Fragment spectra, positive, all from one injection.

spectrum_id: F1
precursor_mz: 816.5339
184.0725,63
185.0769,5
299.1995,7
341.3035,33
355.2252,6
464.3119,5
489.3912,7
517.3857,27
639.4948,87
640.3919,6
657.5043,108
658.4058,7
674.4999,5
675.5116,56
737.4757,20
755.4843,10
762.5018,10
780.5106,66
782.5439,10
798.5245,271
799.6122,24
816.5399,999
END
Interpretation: Best ion formula, uncertain: C43H79NO11P+. (p = 0.60). Elutes at 234 s.
Annotated peaks: 341.3035: C21H41O3+ | 517.3857: C32H53O5+ | 675.5116: C41H72O5P+ (loss of C2H7NO6) | 780.5106: C43H75NO9P+ (loss of 2 H2O) | 798.5245: C43H77NO10P+ (loss of H2O) | 816.5399: C43H79NO11P+ precursor

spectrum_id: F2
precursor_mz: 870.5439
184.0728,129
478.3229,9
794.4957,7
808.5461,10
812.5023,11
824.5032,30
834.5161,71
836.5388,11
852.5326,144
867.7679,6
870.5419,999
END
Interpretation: Neutral losses: H2O to 852.5326, C2H6O to 824.5032. Elutes at 175 s.

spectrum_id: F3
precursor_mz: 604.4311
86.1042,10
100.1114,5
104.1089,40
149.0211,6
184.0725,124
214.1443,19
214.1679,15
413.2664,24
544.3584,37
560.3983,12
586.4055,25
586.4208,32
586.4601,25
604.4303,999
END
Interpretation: Probably LPC 24:2, C32H62NO7P, as [M+H]+. (p = 0.76). Elutes at 221 s.
Annotated peaks: 100.1114: C6H14N+ | 214.1443: C11H20NO3+ | 413.2664: C19H42O7P+ (loss of C13H21N) | 586.4208: C32H61NO6P+ (loss of H2O) | 604.4303: C32H63NO7P+ precursor

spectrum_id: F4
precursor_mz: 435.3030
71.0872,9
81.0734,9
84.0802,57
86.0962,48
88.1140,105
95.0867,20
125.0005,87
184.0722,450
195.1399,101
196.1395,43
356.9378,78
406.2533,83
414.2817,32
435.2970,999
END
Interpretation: Fragments with one fitting formula: 86.0962 C5H12N+, 84.0802 C5H10N+. Elutes at 241 s.

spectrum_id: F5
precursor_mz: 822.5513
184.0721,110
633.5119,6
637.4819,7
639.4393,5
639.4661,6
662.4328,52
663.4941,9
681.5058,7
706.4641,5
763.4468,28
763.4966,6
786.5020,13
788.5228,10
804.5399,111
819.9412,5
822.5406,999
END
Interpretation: Best ion formula, uncertain: C46H81NO9P+. (p = 0.82). Elutes at 211 s.
Annotated peaks: 639.4393: C36H64O7P+ (loss of C10H17NO2) | 639.4661: C40H63O6+ (loss of C6H18NO3P) | 662.4328: C34H65NO9P+ (loss of C12H16) | 706.4641: C43H65NO5P+ (loss of C3H16O4) | 763.4966: C43H72O9P+ (loss of C3H9N) | 788.5228: C45H75NO8P+ (loss of CH6O)

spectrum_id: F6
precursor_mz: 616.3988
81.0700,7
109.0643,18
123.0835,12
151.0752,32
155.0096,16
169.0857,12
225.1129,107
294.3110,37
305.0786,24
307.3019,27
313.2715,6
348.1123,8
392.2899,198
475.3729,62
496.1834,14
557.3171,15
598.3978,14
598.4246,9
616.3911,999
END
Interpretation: Best ion formula, uncertain: C32H59NO8P+. Elutes at 191 s.
Annotated peaks: 109.0643: C7H9O+ | 151.0752: C9H11O2+ | 155.0096: C3H8O5P+ | 169.0857: C9H13O3+ | 225.1129: C12H17O4+ | 307.3019: C21H39O+ | 392.2899: C20H43NO4P+ | 616.3911: C32H59NO8P+ precursor

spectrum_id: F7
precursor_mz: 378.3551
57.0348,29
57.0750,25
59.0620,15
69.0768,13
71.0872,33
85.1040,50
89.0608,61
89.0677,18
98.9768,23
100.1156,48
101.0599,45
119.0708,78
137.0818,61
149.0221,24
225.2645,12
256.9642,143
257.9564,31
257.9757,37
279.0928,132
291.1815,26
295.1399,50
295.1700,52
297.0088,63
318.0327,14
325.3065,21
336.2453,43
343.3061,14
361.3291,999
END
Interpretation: Neutral losses: NH3 to 361.3291. Fragments with one fitting formula: 89.0608 C4H9O2+. Elutes at 203 s.

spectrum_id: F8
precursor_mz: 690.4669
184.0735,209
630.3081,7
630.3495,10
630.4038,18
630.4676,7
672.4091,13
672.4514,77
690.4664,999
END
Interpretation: Best ion formula, uncertain: C36H69NO9P+. (p = 0.61). Elutes at 182 s.

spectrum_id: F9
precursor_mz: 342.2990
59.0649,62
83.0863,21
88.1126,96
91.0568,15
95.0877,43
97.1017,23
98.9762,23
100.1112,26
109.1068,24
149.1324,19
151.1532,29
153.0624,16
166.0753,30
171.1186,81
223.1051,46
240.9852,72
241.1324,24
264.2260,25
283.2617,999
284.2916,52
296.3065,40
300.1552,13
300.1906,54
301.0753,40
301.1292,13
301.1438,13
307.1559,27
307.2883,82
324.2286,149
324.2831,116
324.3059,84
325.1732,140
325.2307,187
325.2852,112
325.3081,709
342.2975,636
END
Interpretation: Best ion formula, uncertain: C20H40NO3+. This scan alone may not settle the call. Elutes at 194 s.

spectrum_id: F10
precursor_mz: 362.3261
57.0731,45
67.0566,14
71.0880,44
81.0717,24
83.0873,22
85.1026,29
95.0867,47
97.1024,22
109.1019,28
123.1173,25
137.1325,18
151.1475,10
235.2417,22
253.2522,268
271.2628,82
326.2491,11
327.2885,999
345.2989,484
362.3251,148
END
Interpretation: Probably MG 17:0, C20H40O4, as [M+NH4]+. (p = 0.83). Elutes at 191 s.
Annotated peaks: 95.0867: C7H11+ | 253.2522: C17H33O+ (loss of C3H11NO3) | 271.2628: C17H35O2+ (loss of C3H9NO2) | 327.2885: C20H39O3+ (loss of H2O + NH3) | 345.2989: C20H41O4+ (loss of NH3) | 362.3251: C20H44NO4+ precursor

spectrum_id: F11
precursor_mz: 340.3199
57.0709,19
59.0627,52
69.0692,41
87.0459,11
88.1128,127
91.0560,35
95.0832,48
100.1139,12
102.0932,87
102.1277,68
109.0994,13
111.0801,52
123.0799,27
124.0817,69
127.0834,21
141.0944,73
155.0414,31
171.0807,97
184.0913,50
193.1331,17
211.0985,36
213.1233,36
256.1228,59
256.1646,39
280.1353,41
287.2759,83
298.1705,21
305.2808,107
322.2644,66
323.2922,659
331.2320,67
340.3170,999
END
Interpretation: Best ion formula, uncertain: C21H42NO2+. (p = 0.72). Elutes at 168 s.
Annotated peaks: 69.0692: C5H9+ | 88.1128: C5H14N+ | 102.1277: C6H16N+ | 111.0801: C7H11O+ | 123.0799: C8H11O+ | 305.2808: C21H37O+ (loss of H2O + NH3) | 323.2922: C21H39O2+ (loss of NH3) | 340.3170: C21H42NO2+ precursor

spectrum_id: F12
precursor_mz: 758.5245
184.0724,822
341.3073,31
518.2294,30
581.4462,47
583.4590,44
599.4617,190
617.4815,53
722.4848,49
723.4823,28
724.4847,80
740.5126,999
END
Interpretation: Tentative formulas, best first: C43H72N3O8+ (96% of fragment height). Elutes at 237 s.

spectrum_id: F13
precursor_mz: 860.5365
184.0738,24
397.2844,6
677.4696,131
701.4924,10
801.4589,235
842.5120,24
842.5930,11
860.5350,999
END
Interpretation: Probably PC 38:6;O2, C46H80NO10P, as [M+Na]+. (p = 0.73). Elutes at 206 s.
Annotated peaks: 801.4589: C43H71NaO10P+ (loss of C3H9N) | 860.5350: C46H80NNaO10P+ precursor

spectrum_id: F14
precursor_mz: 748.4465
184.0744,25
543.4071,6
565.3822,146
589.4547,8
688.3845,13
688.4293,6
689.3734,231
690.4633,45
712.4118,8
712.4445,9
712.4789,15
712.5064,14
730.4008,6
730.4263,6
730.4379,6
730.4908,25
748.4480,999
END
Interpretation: Tentative formulas, best first: C43H62N3O8+ (73% of fragment height). Neutral losses: C3H9N to 689.3734. Elutes at 176 s.

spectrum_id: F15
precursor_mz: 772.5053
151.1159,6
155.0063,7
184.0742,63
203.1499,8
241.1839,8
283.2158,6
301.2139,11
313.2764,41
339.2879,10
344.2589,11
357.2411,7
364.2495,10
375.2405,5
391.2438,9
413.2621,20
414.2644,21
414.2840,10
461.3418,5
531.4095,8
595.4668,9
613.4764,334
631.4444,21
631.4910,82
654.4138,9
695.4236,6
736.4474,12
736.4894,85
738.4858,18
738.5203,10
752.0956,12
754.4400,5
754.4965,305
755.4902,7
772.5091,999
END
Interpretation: Neutral losses: H2O to 754.4965, 2 H2O to 736.4894, C2H8NO4P to 631.4910. Elutes at 229 s.

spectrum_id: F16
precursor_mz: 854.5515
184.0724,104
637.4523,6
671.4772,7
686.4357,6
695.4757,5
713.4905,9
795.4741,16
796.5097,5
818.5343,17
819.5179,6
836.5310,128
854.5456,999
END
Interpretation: Best ion formula, uncertain: C46H81NO11P+. (p = 0.58). Elutes at 198 s.
Annotated peaks: 686.4357: C36H65NO9P+ (loss of C10H16O2) | 795.4741: C43H72O11P+ (loss of C3H9N) | 818.5343: C46H77NO9P+ (loss of 2 H2O) | 819.5179: C46H76O10P+ (loss of H2O + NH3) | 854.5456: C46H81NO11P+ precursor

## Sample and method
Sample origin: Mus musculus
Study design: Lipidomics of plasma, kidney, sciatic nerve and retina from control (db/m) and diabetic (db/db) mice. The study compares diabetic with control animals within each tissue to look at microvascular complications.
Health: control
Enos background: +/+
Genotype: db/m
Material: kidney
Study: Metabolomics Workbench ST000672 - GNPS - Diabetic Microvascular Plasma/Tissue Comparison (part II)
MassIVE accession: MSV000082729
